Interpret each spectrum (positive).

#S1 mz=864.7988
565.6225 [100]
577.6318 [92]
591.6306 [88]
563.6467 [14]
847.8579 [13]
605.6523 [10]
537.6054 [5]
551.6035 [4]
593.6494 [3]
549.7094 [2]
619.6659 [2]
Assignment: Tentative composition C54H106NO6+. This scan alone may not settle the call. tR 4283 s.

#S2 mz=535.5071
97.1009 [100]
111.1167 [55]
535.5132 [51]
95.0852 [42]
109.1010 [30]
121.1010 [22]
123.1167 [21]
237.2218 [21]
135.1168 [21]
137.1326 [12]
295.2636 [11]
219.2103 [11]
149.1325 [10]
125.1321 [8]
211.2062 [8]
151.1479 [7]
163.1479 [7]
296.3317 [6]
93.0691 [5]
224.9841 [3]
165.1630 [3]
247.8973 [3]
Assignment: Main product ions: 111.1167 C8H15+, 97.1009 C7H13+, 95.0852 C7H11+. Tentative composition C35H67O3+. tR 4261 s.

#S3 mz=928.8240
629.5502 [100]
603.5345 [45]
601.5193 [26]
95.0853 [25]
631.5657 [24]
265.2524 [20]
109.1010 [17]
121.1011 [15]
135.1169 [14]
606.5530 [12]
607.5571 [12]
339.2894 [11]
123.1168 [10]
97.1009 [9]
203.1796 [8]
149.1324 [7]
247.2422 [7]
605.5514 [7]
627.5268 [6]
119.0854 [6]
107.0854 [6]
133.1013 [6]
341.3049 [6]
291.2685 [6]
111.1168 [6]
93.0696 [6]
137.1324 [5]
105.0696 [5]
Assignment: Tentative composition C59H108NO6+. tR 4278 s.

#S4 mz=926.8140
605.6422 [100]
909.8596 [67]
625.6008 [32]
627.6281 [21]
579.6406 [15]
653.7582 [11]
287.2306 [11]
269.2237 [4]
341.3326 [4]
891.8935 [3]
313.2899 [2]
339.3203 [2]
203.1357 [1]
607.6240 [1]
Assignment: Tentative composition C59H108NO6+. This scan alone may not settle the call. tR 4278 s.

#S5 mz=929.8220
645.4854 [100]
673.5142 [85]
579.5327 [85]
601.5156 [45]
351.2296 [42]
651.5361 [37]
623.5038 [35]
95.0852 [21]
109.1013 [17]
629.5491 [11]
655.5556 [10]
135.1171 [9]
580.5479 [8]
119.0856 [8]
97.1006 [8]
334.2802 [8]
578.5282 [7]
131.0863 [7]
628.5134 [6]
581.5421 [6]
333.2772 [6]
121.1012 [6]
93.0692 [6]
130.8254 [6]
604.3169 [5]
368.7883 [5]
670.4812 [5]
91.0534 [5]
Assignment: Tentative composition C58H109N2O6+. This ion alone may not settle the call. tR 4262 s.

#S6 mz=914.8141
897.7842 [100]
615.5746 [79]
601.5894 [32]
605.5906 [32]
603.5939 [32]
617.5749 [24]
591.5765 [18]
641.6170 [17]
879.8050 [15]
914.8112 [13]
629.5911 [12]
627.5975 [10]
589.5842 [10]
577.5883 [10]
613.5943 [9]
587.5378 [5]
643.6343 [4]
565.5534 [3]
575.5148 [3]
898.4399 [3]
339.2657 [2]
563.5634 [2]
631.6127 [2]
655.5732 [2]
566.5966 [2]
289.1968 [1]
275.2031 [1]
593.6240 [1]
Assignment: Tentative composition C58H108NO6+. This scan alone may not settle the call. tR 4264 s.

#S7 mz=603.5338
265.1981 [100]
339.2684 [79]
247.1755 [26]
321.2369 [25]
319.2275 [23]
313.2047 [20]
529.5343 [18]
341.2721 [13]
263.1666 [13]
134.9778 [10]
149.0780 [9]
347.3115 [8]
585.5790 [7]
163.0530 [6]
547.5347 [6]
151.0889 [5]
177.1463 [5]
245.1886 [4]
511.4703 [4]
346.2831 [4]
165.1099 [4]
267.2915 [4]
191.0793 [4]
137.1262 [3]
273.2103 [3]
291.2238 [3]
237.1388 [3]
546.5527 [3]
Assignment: Precursor loses C2H2O3 to 529.5343. Fragment formulas: 529.5343 C37H69O+, 319.2275 C20H31O3+. Tentative composition C39H71O4+. tR 4288 s.

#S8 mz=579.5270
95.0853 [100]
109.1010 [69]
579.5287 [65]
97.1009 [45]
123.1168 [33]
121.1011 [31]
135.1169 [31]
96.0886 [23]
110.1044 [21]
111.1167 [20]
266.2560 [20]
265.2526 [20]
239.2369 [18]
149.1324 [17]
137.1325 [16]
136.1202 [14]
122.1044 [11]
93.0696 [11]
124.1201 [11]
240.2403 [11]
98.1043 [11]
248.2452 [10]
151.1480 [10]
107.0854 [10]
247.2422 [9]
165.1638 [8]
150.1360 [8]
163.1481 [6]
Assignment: Fragments with one fitting formula: 123.1168 C9H15+, 121.1011 C9H13+, 109.1010 C8H13+, 97.1009 C7H13+, 95.0853 C7H11+. No formula scored well. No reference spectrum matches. tR 4271 s.

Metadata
Source: Homo sapiens
Instrument: LTQ Orbitrap Velos
Sample: method: lipidomics, positive mode; material: Calu-3 2B4 cells; time: 7 hours; treatment: MERS-CoV delta4b mutant infection
Data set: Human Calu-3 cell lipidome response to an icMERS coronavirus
